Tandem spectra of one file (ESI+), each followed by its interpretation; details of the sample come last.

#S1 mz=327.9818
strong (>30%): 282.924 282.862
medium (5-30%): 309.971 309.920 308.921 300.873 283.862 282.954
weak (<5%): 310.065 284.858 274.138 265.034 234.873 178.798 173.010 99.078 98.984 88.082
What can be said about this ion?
Reads as inorganic or metal-containing ion. Retention 10.5 min.

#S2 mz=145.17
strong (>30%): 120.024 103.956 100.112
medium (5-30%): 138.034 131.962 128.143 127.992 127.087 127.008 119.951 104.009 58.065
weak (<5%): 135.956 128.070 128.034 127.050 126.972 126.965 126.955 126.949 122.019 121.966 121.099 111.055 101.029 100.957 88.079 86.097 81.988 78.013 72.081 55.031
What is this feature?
No confident match or formula. Retention 12.7 min.

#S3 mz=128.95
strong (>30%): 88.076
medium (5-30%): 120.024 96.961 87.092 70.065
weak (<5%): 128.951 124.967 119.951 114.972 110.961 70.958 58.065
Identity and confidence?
Not annotated. Retention 13.0 min.

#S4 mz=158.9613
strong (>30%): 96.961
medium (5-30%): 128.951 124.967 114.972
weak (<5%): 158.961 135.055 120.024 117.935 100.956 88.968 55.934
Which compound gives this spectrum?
Reads as inorganic or metal-containing ion. Retention 13.5 min.

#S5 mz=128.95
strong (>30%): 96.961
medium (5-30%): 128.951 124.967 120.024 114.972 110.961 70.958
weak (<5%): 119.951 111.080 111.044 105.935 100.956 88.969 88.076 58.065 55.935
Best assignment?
Reads as inorganic or metal-containing ion. Retention 13.5 min.

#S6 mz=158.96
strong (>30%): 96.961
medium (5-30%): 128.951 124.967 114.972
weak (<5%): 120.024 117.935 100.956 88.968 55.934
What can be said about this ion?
Reads as inorganic or metal-containing ion. Retention 14.0 min.

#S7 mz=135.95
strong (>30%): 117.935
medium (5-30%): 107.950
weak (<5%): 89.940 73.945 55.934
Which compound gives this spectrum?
Reads as inorganic or metal-containing ion. Retention 14.1 min.

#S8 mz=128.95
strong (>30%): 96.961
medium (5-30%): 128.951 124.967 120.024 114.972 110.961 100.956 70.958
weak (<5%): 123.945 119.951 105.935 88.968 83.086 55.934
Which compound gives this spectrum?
Reads as inorganic or metal-containing ion. Retention 14.1 min.

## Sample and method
Source given for the study: environmental samples
Mass spectrometer: LTQ Orbitrap Velos Pro
Microcosm type: biotic
Material: stream water
Treatment: DBNPA biocide
Setting: West Elk stream
Health: hydraulic fracturing unimpacted
Time: day 14
Dataset: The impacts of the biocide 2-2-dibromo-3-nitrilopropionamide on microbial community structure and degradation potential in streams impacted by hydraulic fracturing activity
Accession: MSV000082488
